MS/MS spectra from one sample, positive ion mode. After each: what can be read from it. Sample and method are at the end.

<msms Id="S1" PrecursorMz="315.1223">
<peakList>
  <pt mz="149.0589" intensity="999" annotation="C9H9O2+"/>
  <pt mz="150.0609" intensity="125"/>
  <pt mz="165.0979" intensity="94"/>
  <pt mz="105.0548" intensity="82" annotation="C4H9O3+"/>
  <pt mz="291.0722" intensity="79"/>
  <pt mz="105.0313" intensity="76"/>
  <pt mz="185.0802" intensity="71" annotation="C9H13O4+"/>
  <pt mz="284.0630" intensity="62"/>
  <pt mz="93.9105" intensity="61"/>
  <pt mz="185.0579" intensity="61"/>
  <pt mz="139.0880" intensity="59"/>
  <pt mz="208.0782" intensity="59"/>
  <pt mz="167.0359" intensity="58"/>
  <pt mz="209.0803" intensity="57" annotation="C11H13O4+"/>
  <pt mz="177.0567" intensity="56"/>
  <pt mz="221.0805" intensity="56" annotation="C12H13O4+"/>
  <pt mz="201.0800" intensity="55"/>
  <pt mz="126.0684" intensity="55"/>
  <pt mz="128.0675" intensity="55"/>
  <pt mz="142.0865" intensity="55"/>
  <pt mz="225.0804" intensity="55"/>
  <pt mz="257.1895" intensity="55"/>
</peakList>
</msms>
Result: Tentative composition C18H19O5+. It comes off at 124 s.
Possible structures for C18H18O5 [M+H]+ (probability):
- Diethylene glycol dibenzoate, O=C(OCCOCCOC(=O)c1ccccc1)c1ccccc1, p=43%
- none of these, p=57%

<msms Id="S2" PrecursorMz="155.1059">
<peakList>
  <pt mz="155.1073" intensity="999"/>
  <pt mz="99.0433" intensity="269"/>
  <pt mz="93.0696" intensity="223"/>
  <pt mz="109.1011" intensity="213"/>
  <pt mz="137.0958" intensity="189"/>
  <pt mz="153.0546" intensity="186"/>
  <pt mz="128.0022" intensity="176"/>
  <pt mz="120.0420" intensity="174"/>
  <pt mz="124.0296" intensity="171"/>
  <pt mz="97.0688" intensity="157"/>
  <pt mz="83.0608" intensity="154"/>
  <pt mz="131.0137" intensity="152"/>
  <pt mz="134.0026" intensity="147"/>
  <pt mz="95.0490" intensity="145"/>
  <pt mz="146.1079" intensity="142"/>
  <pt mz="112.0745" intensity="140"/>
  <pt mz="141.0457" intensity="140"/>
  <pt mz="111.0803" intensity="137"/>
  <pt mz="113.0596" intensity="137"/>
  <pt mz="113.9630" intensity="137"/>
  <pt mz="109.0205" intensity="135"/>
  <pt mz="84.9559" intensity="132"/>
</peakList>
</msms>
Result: Tentative composition C9H15O2+. It comes off at 124 s.

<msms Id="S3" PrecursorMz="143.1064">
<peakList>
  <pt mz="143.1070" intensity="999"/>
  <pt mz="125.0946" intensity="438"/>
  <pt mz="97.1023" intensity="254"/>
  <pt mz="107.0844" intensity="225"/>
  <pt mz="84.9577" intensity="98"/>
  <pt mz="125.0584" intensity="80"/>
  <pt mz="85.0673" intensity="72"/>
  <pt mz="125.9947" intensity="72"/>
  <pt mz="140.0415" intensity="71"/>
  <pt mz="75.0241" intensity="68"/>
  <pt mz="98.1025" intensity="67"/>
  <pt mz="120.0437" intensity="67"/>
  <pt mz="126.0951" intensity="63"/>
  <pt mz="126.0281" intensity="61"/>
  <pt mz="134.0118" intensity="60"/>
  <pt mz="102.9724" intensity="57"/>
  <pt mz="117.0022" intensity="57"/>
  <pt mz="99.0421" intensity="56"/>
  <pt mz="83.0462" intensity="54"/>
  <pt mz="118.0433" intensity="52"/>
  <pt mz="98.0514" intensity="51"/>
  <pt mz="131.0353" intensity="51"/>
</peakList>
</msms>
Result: The ion is C8H15O2+. It comes off at 125 s.

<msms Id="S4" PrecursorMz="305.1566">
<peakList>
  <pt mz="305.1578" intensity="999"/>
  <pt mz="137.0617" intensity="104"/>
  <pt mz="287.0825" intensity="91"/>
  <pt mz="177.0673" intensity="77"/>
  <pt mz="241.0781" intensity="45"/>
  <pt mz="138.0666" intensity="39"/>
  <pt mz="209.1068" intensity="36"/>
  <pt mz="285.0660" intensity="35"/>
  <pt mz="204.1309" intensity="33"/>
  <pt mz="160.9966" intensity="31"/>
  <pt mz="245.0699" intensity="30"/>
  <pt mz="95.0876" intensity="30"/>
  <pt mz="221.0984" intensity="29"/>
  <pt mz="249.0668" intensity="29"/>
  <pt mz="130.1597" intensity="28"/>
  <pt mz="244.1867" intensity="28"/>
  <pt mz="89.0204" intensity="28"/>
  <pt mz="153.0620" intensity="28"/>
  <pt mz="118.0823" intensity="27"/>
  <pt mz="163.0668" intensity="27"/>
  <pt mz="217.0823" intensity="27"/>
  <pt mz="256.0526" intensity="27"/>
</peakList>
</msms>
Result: Tentative composition C12H26NaO7+. This ion alone may not settle the call. It comes off at 127 s.

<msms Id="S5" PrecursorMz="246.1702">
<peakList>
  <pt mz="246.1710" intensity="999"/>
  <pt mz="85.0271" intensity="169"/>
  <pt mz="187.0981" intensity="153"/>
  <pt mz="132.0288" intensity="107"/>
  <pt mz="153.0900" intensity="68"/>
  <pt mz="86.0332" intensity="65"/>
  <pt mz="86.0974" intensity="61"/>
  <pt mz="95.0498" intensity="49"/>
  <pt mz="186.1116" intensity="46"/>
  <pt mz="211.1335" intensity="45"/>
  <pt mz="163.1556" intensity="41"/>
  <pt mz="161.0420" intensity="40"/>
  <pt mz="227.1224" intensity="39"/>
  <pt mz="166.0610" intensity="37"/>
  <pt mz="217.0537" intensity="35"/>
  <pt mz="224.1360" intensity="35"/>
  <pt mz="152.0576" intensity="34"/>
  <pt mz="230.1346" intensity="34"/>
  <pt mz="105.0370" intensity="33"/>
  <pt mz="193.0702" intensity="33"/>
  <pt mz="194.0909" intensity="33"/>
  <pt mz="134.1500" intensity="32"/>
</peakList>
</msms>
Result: Tentative composition C12H24NO4+. It comes off at 130 s.

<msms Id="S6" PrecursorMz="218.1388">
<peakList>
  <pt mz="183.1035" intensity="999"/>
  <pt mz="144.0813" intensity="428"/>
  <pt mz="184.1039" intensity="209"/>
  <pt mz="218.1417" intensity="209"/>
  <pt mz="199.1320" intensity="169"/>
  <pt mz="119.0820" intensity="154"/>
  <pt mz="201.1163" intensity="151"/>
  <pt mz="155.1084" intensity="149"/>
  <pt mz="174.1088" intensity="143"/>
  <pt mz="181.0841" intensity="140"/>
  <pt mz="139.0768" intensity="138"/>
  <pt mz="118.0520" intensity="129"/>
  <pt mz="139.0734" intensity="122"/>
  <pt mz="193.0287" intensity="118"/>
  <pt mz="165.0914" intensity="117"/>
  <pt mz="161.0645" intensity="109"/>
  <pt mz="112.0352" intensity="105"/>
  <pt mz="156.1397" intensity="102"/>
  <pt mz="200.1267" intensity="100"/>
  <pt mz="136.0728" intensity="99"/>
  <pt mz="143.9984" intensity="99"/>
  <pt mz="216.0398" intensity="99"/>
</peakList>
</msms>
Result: Tentative composition C10H20NO4+. It comes off at 130 s.

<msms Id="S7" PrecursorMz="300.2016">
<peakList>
  <pt mz="283.1764" intensity="999" annotation="C12H27O7+"/>
  <pt mz="133.0868" intensity="196" annotation="C6H13O3+ (*CCOCCOCCO)"/>
  <pt mz="89.0623" intensity="161"/>
  <pt mz="268.0702" intensity="158"/>
  <pt mz="177.1134" intensity="135"/>
  <pt mz="116.0729" intensity="93"/>
  <pt mz="251.1277" intensity="83"/>
  <pt mz="284.1819" intensity="78"/>
  <pt mz="95.0498" intensity="73" annotation="C6H7O+"/>
  <pt mz="183.1009" intensity="69" annotation="C10H15O3+"/>
  <pt mz="169.0515" intensity="64"/>
  <pt mz="238.1447" intensity="61"/>
  <pt mz="240.1262" intensity="61"/>
  <pt mz="247.1399" intensity="55"/>
  <pt mz="282.9084" intensity="55"/>
  <pt mz="283.0355" intensity="53"/>
  <pt mz="172.0765" intensity="52"/>
  <pt mz="247.0441" intensity="52"/>
  <pt mz="263.0923" intensity="52"/>
  <pt mz="143.0838" intensity="51"/>
  <pt mz="208.0784" intensity="51"/>
  <pt mz="222.0680" intensity="51"/>
</peakList>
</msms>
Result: [M+NH4]+ of C12H26O7, probably Hexaethylene glycol, OCCOCCOCCOCCOCCOCCO. This scan alone may not settle the call. It comes off at 132 s.
Possible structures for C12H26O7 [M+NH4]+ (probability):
- Hexaethylene glycol, OCCOCCOCCOCCOCCOCCO, p=79%
- none of these, p=21%

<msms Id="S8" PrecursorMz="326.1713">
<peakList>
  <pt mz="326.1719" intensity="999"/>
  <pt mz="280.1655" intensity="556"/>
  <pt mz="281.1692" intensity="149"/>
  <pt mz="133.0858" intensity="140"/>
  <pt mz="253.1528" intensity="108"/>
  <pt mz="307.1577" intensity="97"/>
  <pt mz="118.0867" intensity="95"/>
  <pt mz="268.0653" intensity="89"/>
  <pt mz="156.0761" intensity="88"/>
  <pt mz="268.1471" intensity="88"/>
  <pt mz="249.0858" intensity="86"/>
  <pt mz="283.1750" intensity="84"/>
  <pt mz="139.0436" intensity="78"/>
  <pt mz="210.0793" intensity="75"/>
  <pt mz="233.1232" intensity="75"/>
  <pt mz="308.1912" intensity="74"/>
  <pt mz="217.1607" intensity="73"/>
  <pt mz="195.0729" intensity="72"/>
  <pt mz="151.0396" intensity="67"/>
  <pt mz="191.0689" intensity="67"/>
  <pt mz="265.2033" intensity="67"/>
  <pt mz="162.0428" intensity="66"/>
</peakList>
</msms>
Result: Neutral losses: CH2O2 to 280.1655. By mass alone: 118.0867 C5H12NO2+. It comes off at 133 s.

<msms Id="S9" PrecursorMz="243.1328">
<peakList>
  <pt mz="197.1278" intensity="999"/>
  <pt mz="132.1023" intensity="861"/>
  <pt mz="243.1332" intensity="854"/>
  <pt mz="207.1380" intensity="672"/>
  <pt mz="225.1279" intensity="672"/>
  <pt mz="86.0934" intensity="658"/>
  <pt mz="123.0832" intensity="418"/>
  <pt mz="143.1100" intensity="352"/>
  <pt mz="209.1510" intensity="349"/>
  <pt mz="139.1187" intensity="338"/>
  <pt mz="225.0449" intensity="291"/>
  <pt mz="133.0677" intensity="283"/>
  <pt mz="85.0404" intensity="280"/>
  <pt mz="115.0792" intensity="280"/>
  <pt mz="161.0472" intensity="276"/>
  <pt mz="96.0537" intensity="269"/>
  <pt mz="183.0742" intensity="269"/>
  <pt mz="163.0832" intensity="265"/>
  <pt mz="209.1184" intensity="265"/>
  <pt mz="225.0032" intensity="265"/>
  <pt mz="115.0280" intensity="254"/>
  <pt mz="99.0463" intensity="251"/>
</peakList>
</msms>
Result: Tentative composition C11H19N2O4+. This scan alone may not settle the call. Some main peaks are unassigned, so the spectrum may be mixed. It comes off at 134 s.

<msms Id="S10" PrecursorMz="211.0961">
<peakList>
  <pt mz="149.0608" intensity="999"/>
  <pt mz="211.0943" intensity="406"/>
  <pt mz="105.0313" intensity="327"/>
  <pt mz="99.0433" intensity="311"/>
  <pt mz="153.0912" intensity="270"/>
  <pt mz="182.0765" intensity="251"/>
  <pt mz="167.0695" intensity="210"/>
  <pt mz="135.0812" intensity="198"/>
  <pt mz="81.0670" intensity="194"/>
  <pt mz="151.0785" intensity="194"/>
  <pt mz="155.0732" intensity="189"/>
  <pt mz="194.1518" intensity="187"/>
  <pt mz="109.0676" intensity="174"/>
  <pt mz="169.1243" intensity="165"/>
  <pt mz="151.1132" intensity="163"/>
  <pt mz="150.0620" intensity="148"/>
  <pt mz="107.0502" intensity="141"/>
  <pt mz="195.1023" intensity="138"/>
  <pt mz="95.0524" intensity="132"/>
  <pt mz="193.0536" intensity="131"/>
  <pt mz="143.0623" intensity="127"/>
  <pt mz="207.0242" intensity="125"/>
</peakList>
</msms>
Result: Tentative composition C11H15O4+. It comes off at 135 s.

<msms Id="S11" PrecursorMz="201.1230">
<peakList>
  <pt mz="140.1080" intensity="999" annotation="C8H14NO+"/>
  <pt mz="158.1170" intensity="511" annotation="C8H16NO2+"/>
  <pt mz="141.0892" intensity="244"/>
  <pt mz="183.1103" intensity="221"/>
  <pt mz="95.0850" intensity="195" annotation="C7H11+"/>
  <pt mz="123.0818" intensity="192" annotation="C8H11O+"/>
  <pt mz="123.0789" intensity="176"/>
  <pt mz="141.1076" intensity="145"/>
  <pt mz="156.1372" intensity="140"/>
  <pt mz="159.1221" intensity="134"/>
  <pt mz="179.0476" intensity="126"/>
  <pt mz="182.0905" intensity="122"/>
  <pt mz="127.0759" intensity="112" annotation="C7H11O2+"/>
  <pt mz="165.0883" intensity="112"/>
  <pt mz="104.1074" intensity="109" annotation="C5H14NO+"/>
  <pt mz="171.0873" intensity="109"/>
  <pt mz="112.1118" intensity="100" annotation="C7H14N+"/>
  <pt mz="183.1364" intensity="100"/>
  <pt mz="167.0833" intensity="95"/>
  <pt mz="139.9475" intensity="93"/>
  <pt mz="170.0714" intensity="93"/>
  <pt mz="99.0422" intensity="91"/>
</peakList>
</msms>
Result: Tentative composition C9H17N2O3+. It comes off at 136 s.

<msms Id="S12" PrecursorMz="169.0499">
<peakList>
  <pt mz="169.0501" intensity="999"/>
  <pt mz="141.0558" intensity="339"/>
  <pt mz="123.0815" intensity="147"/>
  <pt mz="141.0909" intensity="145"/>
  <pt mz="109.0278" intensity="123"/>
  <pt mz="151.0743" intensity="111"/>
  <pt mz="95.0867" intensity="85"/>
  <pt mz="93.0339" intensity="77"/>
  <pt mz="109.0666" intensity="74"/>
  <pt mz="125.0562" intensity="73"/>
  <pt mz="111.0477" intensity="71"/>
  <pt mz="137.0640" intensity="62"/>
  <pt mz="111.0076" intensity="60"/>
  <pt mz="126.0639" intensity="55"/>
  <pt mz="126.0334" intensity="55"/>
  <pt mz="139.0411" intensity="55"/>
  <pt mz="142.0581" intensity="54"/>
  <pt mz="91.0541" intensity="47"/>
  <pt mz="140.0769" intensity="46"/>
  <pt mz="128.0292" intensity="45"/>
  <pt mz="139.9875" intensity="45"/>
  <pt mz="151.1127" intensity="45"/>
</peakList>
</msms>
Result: The ion is C8H9O4+. It comes off at 136 s.

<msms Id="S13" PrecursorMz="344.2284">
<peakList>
  <pt mz="185.0810" intensity="999" annotation="C9H13O4+"/>
  <pt mz="327.2016" intensity="330" annotation="C14H31O8+"/>
  <pt mz="163.0739" intensity="313"/>
  <pt mz="181.0482" intensity="277"/>
  <pt mz="153.0545" intensity="250" annotation="C8H9O3+"/>
  <pt mz="133.0865" intensity="166" annotation="C6H13O3+ (*CCOCCOCCO)"/>
  <pt mz="105.0353" intensity="121"/>
  <pt mz="177.0651" intensity="106"/>
  <pt mz="170.0566" intensity="91"/>
  <pt mz="89.0587" intensity="87" annotation="C4H9O2+ (*CCOCCO)"/>
  <pt mz="177.1123" intensity="79" annotation="C8H17O4+ (*CCOCCOCCOCCO)"/>
  <pt mz="125.0614" intensity="78"/>
  <pt mz="344.2238" intensity="77"/>
  <pt mz="154.0619" intensity="75"/>
  <pt mz="328.2069" intensity="75"/>
  <pt mz="97.0049" intensity="75"/>
  <pt mz="120.0869" intensity="57"/>
  <pt mz="187.1058" intensity="56"/>
  <pt mz="265.1253" intensity="54"/>
  <pt mz="329.2082" intensity="54"/>
  <pt mz="164.0745" intensity="53"/>
  <pt mz="201.1195" intensity="52"/>
</peakList>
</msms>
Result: [M+NH4]+ of C14H30O8, probably heptaethylene glycol, OCCOCCOCCOCCOCCOCCOCCO. This scan alone may not settle the call. It comes off at 136 s.
Possible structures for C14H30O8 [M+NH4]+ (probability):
- heptaethylene glycol, OCCOCCOCCOCCOCCOCCOCCO, p=75%
- none of these, p=25%

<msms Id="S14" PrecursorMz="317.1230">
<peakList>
  <pt mz="149.0599" intensity="999" annotation="C9H9O2+"/>
  <pt mz="281.1010" intensity="709" annotation="C14H17O6+"/>
  <pt mz="197.0810" intensity="480" annotation="C10H13O4+"/>
  <pt mz="263.0924" intensity="480" annotation="C14H15O5+"/>
  <pt mz="209.0803" intensity="413" annotation="C11H13O4+"/>
  <pt mz="194.0558" intensity="323"/>
  <pt mz="198.0852" intensity="252"/>
  <pt mz="259.1143" intensity="248"/>
  <pt mz="192.0742" intensity="229"/>
  <pt mz="251.0902" intensity="226" annotation="C13H15O5+"/>
  <pt mz="182.0551" intensity="225"/>
  <pt mz="221.0793" intensity="206" annotation="C12H13O4+"/>
  <pt mz="187.1076" intensity="161"/>
  <pt mz="102.0917" intensity="144"/>
  <pt mz="223.1029" intensity="142"/>
  <pt mz="317.1213" intensity="141" annotation="C14H21O8+ (precursor)"/>
  <pt mz="299.1163" intensity="139"/>
  <pt mz="167.0713" intensity="138" annotation="C9H11O3+"/>
  <pt mz="191.0757" intensity="137"/>
  <pt mz="203.0529" intensity="135"/>
  <pt mz="198.1476" intensity="133"/>
  <pt mz="235.0985" intensity="130" annotation="C13H15O4+"/>
</peakList>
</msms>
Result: Tentative composition C14H21O8+. It comes off at 137 s.

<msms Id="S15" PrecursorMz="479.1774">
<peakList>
  <pt mz="185.0809" intensity="999" annotation="C9H13O4+"/>
  <pt mz="209.0800" intensity="769" annotation="C11H13O4+"/>
  <pt mz="281.0994" intensity="759"/>
  <pt mz="197.0820" intensity="727" annotation="C10H13O4+"/>
  <pt mz="227.0913" intensity="720" annotation="C11H15O5+"/>
  <pt mz="251.1288" intensity="705" annotation="C14H19O4+"/>
  <pt mz="317.1230" intensity="600" annotation="C14H21O8+"/>
  <pt mz="133.0482" intensity="467" annotation="C5H9O4+"/>
  <pt mz="167.0712" intensity="412" annotation="C9H11O3+"/>
  <pt mz="194.0585" intensity="401"/>
  <pt mz="182.0569" intensity="365"/>
  <pt mz="251.0884" intensity="350"/>
  <pt mz="193.0849" intensity="330" annotation="C11H13O3+"/>
  <pt mz="221.0830" intensity="290" annotation="C12H13O4+"/>
  <pt mz="192.0792" intensity="288"/>
  <pt mz="115.0400" intensity="255" annotation="C5H7O3+"/>
  <pt mz="368.1372" intensity="246"/>
  <pt mz="178.0631" intensity="235"/>
  <pt mz="299.1133" intensity="235" annotation="C14H19O7+"/>
  <pt mz="265.1014" intensity="232"/>
  <pt mz="177.0706" intensity="228" annotation="C14H9+"/>
  <pt mz="309.0581" intensity="221"/>
</peakList>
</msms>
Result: Likely Kelampayoside A, COc1cc(OC2OC(COC3OCC(O)(CO)C3O)C(O)C(O)C2O)cc(OC)c1OC or a close isomer (C20H30O13, [M+H]+). Class: Organooxygen compounds. It comes off at 142 s.
Possible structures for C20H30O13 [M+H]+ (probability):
- Kelampayoside A, COc1cc(OC2OC(COC3OCC(O)(CO)C3O)C(O)C(O)C2O)cc(OC)c1OC, p=23%
- COc1cc(OC2OC(COC3OCC(O)C(O)C3O)C(O)C(O)C2O)cc(OC)c1OC, p=3%
- none of these, p=74%

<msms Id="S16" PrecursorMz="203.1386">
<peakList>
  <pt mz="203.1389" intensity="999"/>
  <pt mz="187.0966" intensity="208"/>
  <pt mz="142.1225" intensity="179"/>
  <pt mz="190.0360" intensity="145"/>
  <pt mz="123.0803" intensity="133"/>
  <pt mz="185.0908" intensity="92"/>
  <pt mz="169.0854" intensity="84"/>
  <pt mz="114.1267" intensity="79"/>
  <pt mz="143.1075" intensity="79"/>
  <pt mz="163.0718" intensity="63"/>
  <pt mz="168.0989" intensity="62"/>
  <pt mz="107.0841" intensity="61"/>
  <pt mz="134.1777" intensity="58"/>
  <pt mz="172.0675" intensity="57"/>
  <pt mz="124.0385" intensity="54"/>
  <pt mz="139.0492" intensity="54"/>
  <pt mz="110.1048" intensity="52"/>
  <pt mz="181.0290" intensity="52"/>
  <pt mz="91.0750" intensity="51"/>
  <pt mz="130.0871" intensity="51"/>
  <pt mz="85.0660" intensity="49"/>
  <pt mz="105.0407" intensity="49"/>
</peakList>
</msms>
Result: Tentative composition C9H19N2O3+. Possibly formed in the source. It comes off at 145 s.

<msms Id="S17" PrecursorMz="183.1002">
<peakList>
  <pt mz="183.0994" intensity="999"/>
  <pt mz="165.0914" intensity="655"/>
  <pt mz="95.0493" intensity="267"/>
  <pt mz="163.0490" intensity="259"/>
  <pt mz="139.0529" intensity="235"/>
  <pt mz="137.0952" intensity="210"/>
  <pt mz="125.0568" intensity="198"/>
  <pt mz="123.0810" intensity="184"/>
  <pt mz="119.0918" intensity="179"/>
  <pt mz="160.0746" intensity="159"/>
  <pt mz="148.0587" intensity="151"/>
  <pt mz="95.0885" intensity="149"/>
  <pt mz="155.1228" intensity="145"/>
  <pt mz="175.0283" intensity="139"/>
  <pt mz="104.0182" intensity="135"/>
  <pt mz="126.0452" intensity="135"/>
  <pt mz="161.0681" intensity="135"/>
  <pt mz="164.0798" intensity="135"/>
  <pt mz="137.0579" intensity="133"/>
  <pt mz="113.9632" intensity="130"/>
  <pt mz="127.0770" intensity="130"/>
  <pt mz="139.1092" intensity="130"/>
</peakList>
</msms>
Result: Neutral losses: CO2 to 139.1092, CH2O2 to 137.0952, C2H6O to 137.0579. By mass alone: 127.0770 C7H11O2+. It comes off at 145 s.

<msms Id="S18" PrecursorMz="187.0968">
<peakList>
  <pt mz="187.0960" intensity="999" annotation="C9H15O4+ (precursor)"/>
  <pt mz="169.0850" intensity="619" annotation="C9H13O3+"/>
  <pt mz="123.0819" intensity="609" annotation="C8H11O+"/>
  <pt mz="141.0905" intensity="384" annotation="C8H13O2+"/>
  <pt mz="95.0849" intensity="242" annotation="C7H11+"/>
  <pt mz="151.0746" intensity="215" annotation="C9H11O2+"/>
  <pt mz="124.0836" intensity="127"/>
  <pt mz="169.1239" intensity="118"/>
  <pt mz="109.0642" intensity="95" annotation="C7H9O+"/>
  <pt mz="151.1208" intensity="86"/>
  <pt mz="128.1125" intensity="83"/>
  <pt mz="105.0687" intensity="79" annotation="C8H9+"/>
  <pt mz="123.0066" intensity="79"/>
  <pt mz="145.9326" intensity="78"/>
  <pt mz="152.0797" intensity="75"/>
  <pt mz="110.0818" intensity="73"/>
  <pt mz="145.1035" intensity="73"/>
  <pt mz="102.9947" intensity="68"/>
  <pt mz="142.0911" intensity="68"/>
  <pt mz="86.0632" intensity="62"/>
  <pt mz="102.1309" intensity="62"/>
  <pt mz="135.0242" intensity="62"/>
</peakList>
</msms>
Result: C9H15O4+; most likely C9H14O4 as [M+H]+. No structure assigned. It comes off at 146 s.

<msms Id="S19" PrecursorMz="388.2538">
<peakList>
  <pt mz="207.1391" intensity="999" annotation="C13H19O2+"/>
  <pt mz="371.2282" intensity="763" annotation="C16H35O9+"/>
  <pt mz="208.1417" intensity="316"/>
  <pt mz="133.0855" intensity="311" annotation="C6H13O3+ (*CCOCCOCCO)"/>
  <pt mz="123.0806" intensity="244" annotation="C8H11O+"/>
  <pt mz="388.2569" intensity="220" annotation="C16H38NO9+ (precursor)"/>
  <pt mz="372.2342" intensity="200"/>
  <pt mz="113.0611" intensity="195" annotation="C6H9O2+"/>
  <pt mz="203.1404" intensity="160"/>
  <pt mz="163.1094" intensity="151"/>
  <pt mz="209.1530" intensity="144" annotation="C13H21O2+"/>
  <pt mz="189.1283" intensity="134" annotation="C13H17O+"/>
  <pt mz="177.1104" intensity="122"/>
  <pt mz="225.1470" intensity="110" annotation="C13H21O3+"/>
  <pt mz="151.1513" intensity="103"/>
  <pt mz="165.1294" intensity="94"/>
  <pt mz="89.0618" intensity="93"/>
  <pt mz="161.1317" intensity="84" annotation="C12H17+"/>
  <pt mz="127.0772" intensity="81"/>
  <pt mz="149.0940" intensity="81"/>
  <pt mz="171.1154" intensity="79" annotation="C13H15+"/>
  <pt mz="179.1405" intensity="78"/>
</peakList>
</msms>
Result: [M+NH4]+ of C16H34O9, probably Octaethylene glycol, OCCOCCOCCOCCOCCOCCOCCOCCO. Class: Organooxygen compounds. It comes off at 146 s.
Possible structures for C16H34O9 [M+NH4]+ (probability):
- Octaethylene glycol, OCCOCCOCCOCCOCCOCCOCCOCCO, p=79%
- none of these, p=21%

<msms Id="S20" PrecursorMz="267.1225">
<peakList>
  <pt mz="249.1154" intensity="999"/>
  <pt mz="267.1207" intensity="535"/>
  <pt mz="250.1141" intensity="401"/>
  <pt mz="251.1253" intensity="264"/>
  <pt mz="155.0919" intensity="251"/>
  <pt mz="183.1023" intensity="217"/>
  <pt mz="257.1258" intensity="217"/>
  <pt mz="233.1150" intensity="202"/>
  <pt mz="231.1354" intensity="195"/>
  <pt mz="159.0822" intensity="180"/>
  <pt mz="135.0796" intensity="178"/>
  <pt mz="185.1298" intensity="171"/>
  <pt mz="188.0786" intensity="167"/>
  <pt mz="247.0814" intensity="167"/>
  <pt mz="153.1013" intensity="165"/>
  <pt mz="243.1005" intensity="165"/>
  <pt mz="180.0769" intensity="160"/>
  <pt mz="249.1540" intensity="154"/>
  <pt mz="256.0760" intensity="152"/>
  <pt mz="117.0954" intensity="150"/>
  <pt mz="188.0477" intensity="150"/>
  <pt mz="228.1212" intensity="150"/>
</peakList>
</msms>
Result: Tentative composition C14H19O5+. This scan alone may not settle the call. Some main peaks are unassigned, so the spectrum may be mixed. It comes off at 146 s.

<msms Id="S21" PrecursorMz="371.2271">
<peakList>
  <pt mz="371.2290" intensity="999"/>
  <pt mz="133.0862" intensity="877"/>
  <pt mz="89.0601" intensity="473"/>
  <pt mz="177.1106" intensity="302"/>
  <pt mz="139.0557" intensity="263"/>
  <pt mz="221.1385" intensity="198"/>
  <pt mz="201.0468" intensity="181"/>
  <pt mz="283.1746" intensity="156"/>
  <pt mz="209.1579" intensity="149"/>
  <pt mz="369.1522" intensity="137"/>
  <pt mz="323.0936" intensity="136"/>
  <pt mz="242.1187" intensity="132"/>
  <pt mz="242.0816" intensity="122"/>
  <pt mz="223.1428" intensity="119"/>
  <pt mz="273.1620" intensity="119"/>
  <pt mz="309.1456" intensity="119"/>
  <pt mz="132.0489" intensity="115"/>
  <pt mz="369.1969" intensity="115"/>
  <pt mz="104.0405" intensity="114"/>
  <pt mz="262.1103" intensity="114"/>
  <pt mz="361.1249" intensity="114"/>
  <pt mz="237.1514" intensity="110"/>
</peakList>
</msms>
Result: Tentative composition C16H35O9+. This scan alone may not settle the call. It comes off at 148 s.

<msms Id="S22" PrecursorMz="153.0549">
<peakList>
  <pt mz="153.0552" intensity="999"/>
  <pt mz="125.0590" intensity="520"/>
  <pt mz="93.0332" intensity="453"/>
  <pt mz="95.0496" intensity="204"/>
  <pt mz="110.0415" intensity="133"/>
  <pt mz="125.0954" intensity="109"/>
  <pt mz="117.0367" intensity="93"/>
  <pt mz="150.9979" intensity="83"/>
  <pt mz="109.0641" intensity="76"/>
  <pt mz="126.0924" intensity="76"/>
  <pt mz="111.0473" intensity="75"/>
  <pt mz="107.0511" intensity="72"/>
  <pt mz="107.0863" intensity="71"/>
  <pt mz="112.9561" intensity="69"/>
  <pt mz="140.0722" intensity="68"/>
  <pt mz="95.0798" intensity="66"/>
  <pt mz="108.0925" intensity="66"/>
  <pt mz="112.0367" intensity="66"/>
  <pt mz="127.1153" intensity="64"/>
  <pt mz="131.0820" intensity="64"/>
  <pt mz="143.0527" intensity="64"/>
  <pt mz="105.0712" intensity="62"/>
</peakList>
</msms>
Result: The ion is C8H9O3+. It comes off at 149 s.

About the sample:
Source: Homo sapiens
Acquired on: maXis (Bruker Daltonics maXis series)
Preparation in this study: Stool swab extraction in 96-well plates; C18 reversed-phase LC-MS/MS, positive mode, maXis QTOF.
Run details: material: human stool
Title: High/Low Biomass Swab/Extraction Study - C18-LC-MS/MS - Positive polarity
Keywords: HighBiomass, LowBiomass
